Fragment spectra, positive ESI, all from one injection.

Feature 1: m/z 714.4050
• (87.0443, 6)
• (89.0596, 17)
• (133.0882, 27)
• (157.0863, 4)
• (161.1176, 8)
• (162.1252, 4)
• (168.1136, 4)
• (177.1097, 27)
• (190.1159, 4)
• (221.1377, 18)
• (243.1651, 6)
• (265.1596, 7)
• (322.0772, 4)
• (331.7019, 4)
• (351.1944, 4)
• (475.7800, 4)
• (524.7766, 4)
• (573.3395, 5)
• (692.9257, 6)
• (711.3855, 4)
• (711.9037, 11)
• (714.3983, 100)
Small ions: 89.0596 C4H9O2+, 87.0443 C4H7O2+. Elutes at 3.8 min.

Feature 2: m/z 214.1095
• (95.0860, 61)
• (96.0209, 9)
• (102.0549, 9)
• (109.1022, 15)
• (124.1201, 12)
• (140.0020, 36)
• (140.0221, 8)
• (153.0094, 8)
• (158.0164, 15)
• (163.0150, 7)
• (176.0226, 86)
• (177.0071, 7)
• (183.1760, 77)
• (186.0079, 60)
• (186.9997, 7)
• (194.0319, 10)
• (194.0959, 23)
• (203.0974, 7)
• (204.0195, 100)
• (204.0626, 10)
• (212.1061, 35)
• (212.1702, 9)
Small ions: 109.1022 C8H13+, 102.0549 C4H8NO2+. Elutes at 5.2 min.

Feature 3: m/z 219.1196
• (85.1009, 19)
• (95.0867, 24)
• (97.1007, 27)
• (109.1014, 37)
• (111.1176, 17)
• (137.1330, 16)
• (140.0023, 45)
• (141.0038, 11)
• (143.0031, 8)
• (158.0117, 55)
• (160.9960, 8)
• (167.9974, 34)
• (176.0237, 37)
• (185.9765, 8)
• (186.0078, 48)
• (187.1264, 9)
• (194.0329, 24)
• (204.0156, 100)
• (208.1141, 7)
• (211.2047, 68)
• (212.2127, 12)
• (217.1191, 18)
Small ions: 97.1007 C7H13+, 95.0867 C7H11+. Elutes at 5.8 min.

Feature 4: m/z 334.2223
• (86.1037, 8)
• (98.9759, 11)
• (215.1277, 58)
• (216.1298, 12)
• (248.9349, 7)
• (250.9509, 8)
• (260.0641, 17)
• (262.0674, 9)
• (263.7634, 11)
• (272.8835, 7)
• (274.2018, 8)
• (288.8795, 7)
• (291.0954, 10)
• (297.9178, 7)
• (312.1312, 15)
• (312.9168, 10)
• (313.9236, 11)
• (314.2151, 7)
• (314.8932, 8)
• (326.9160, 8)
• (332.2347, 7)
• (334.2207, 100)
Precursor loses HF to 314.2151, C2H4O2 to 274.2018. Elutes at 2.6 min.

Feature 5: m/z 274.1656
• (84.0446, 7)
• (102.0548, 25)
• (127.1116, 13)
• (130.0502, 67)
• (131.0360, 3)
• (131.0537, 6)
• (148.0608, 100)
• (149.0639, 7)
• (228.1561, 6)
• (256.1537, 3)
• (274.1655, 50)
Likely Glu-C8:0, CCCCCCCC(=O)NC(CCC(=O)O)C(=O)O (C13H23NO5, [M+H]+). Class: Carboxylic acids and derivatives. Estimated probability 0.77. Elutes at 3.8 min.
Structure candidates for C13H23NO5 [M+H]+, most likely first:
  Glu-C8:0, CCCCCCCC(=O)NC(CCC(=O)O)C(=O)O: 0.77
  none of these: 0.23

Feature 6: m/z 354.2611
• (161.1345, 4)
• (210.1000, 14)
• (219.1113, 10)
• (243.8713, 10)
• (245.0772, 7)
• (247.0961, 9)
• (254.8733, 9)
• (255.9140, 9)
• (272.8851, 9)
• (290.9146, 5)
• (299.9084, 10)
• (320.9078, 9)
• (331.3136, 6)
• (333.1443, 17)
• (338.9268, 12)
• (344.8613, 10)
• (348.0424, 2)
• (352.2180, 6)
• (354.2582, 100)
Ion formula C18H37NNaO4+; adduct and structure open. This ion alone may not settle the call. Elutes at 5.4 min.

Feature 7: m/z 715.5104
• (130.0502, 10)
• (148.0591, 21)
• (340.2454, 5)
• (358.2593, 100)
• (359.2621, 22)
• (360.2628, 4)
Tentatively 2-(tetradecanoylamino)pentanedioic acid, CCCCCCCCCCCCCC(=O)NC(CCC(=O)O)C(=O)O or a related isomer (C19H35NO5, [2M+H]+). This ion alone may not settle the call. Estimated probability 0.57. Elutes at 5.9 min.

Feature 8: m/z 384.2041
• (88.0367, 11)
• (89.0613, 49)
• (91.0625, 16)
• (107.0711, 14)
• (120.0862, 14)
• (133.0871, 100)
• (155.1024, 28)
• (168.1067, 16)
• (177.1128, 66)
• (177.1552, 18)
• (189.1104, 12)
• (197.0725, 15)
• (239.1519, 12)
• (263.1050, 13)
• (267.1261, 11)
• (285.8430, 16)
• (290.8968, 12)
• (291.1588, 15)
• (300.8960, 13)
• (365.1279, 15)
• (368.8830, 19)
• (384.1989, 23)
Ion formula probably C19H30NO7+. The call may need more than this one scan. Estimated probability 0.56. Elutes at 3.2 min.

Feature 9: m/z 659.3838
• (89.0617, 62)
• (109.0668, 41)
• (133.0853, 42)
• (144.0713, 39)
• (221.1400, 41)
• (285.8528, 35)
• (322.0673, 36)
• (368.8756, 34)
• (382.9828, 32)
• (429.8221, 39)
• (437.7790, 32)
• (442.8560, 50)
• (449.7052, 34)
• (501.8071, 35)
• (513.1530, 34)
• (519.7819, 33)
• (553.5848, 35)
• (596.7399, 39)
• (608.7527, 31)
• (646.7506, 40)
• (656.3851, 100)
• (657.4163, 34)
Small ions: 109.0668 C7H9O+, 89.0617 C4H9O2+. Elutes at 3.7 min.

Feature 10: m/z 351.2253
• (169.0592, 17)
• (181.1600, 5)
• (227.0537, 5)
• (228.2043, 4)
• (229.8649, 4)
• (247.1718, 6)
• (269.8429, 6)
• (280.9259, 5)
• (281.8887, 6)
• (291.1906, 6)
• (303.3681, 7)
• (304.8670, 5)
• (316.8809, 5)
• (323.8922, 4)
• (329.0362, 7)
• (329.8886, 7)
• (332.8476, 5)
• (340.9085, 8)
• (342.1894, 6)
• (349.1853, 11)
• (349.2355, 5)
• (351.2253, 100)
Ion formula C17H32N2NaO4+; adduct and structure open. This ion alone may not settle the call. Elutes at 5.0 min.

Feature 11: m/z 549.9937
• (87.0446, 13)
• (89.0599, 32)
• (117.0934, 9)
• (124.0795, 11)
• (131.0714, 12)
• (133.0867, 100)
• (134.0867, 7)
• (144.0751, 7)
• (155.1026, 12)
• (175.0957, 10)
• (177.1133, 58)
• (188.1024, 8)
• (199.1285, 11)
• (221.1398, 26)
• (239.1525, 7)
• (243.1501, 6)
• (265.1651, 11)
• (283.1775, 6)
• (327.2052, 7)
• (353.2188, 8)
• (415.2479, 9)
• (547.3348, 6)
Small ions: 144.0751 C5H10N3O2+, 89.0599 C4H9O2+, 87.0446 C4H7O2+. Elutes at 3.9 min.

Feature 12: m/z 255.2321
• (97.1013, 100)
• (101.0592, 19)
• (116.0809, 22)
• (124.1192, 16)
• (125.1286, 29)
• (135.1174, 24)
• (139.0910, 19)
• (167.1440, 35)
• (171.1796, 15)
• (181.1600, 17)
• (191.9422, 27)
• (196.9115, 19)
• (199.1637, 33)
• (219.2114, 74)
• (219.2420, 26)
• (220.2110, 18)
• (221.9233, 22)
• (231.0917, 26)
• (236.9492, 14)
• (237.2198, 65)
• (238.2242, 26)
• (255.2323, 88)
Ion formula C16H31O2+; adduct and structure open. Elutes at 6.1 min.

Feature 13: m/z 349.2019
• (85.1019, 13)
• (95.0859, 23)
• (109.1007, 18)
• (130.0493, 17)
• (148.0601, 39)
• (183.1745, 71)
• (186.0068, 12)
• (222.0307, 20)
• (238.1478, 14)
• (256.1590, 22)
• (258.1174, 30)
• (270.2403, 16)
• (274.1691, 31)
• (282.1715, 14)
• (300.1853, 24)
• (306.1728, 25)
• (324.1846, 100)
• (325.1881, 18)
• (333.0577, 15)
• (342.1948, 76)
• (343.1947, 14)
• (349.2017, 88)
Precursor loses C2H5NO2 to 274.1691. Small ions: 85.1019 C6H13+. Elutes at 5.2 min.

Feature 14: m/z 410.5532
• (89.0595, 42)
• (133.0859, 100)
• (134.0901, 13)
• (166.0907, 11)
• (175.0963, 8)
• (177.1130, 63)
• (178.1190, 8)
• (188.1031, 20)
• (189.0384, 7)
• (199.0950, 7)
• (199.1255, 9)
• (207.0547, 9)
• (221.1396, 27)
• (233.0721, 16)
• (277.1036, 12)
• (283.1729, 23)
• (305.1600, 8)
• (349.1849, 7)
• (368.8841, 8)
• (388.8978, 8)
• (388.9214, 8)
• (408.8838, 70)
Small ions: 89.0595 C4H9O2+. Elutes at 3.6 min.

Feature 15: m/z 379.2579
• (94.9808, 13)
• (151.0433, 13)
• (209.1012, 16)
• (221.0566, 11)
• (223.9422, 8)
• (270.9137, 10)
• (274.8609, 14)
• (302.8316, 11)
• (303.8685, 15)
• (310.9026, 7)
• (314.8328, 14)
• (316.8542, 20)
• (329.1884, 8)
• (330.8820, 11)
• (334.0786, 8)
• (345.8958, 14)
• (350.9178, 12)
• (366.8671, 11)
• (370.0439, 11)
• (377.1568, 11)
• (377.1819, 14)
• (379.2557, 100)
Ion formula C19H36N2NaO4+; adduct and structure open. This ion alone may not settle the call. Some main peaks are unassigned, so the spectrum may be mixed. Elutes at 5.6 min.

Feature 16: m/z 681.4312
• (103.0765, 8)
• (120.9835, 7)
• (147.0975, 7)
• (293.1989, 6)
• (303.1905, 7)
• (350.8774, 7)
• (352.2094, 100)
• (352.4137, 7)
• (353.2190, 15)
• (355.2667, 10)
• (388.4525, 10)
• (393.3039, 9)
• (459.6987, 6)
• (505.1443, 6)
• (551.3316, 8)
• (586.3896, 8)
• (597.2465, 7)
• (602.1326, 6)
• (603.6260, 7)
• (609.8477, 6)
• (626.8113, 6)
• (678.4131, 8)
Ion C34H62N2NaO10+, likely [2M+Na]+ of C17H31NO5; structure open. This ion alone may not settle the call. Estimated probability 0.72. Elutes at 5.3 min.

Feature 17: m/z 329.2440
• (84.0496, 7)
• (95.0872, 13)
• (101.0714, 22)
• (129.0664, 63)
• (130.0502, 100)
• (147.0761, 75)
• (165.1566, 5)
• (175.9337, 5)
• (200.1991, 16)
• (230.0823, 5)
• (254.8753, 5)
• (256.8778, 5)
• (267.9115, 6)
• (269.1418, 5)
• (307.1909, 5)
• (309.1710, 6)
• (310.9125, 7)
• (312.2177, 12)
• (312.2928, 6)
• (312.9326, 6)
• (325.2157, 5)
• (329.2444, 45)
Tentatively 5-amino-2-(dodecanoylamino)-5-oxopentanoic acid, CCCCCCCCCCCC(=O)NC(CCC(N)=O)C(=O)O or a related isomer (C17H32N2O4, [M+H]+). Class: Carboxylic acids and derivatives. Estimated probability 0.58. Elutes at 5.0 min.
Structure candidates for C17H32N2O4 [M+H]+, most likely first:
  5-amino-2-(dodecanoylamino)-5-oxopentanoic acid, CCCCCCCCCCCC(=O)NC(CCC(N)=O)C(=O)O: 0.58
  none of these: 0.42

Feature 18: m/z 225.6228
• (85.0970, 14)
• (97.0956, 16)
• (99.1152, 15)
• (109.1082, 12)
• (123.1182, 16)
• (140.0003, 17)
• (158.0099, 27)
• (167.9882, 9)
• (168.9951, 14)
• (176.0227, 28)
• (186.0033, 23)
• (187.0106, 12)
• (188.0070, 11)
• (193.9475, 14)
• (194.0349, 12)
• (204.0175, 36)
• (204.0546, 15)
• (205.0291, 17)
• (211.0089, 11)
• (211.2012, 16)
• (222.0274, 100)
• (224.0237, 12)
Unknown. Elutes at 5.9 min.

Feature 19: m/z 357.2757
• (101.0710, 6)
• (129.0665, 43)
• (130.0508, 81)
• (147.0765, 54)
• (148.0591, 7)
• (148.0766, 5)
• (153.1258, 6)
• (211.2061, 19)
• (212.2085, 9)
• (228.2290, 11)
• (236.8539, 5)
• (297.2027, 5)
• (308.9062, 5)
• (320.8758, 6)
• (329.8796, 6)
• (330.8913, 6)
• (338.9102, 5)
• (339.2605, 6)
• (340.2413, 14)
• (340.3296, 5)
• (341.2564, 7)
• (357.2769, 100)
Tentatively Gln-C14:0, CCCCCCCCCCCCCC(=O)NC(CCC(N)=O)C(=O)O or a related isomer (C19H36N2O4, [M+H]+). Class: Carboxylic acids and derivatives. Estimated probability 0.56. Elutes at 5.6 min.
Structure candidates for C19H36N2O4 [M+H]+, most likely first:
  Gln-C14:0, CCCCCCCCCCCCCC(=O)NC(CCC(N)=O)C(=O)O: 0.56
  none of these: 0.44

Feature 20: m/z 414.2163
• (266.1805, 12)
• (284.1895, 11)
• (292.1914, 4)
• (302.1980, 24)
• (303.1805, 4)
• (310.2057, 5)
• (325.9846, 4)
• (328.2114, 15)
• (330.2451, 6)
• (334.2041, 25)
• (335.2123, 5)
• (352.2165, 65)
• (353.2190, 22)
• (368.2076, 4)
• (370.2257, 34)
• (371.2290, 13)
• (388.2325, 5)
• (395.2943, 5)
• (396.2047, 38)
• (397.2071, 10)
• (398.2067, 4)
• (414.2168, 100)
Formula candidates: C24H29N3NaO2+ (score 0.11, explains 78%). Precursor loses H2O to 396.2047, CO2 to 370.2257. Elutes at 5.8 min.

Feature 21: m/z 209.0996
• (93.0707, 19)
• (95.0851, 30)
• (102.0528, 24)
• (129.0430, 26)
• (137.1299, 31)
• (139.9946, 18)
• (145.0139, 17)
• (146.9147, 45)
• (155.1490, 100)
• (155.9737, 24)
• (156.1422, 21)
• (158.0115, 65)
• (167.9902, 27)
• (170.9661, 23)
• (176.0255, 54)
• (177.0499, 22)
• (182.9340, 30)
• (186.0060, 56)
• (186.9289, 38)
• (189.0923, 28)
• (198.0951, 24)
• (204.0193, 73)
Precursor loses HF to 189.0923. Small ions: 93.0707 C7H9+. Elutes at 4.5 min.

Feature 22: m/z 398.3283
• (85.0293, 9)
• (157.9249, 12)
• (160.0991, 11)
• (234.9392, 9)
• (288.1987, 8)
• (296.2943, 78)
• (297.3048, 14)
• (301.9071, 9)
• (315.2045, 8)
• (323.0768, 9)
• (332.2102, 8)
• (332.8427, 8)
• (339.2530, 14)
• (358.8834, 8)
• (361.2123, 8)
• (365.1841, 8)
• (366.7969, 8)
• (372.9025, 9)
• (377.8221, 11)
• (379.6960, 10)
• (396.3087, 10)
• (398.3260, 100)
Formula candidates: C23H44NO4+ (score 0.10, explains 33%). Precursor loses C3H9N to 339.2530. Small ions: 85.0293 C4H5O2+. Elutes at 5.8 min.

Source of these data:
Species: Homo sapiens
Instrument: maXis
Clinical group: healthy
Material: facial skin swab
Method: C18 reverse phase, ESI positive, maXis
Extract: ethanol-water 1:1
Project: Shiseido skin samples
Keywords: skin, beauty products
MassIVE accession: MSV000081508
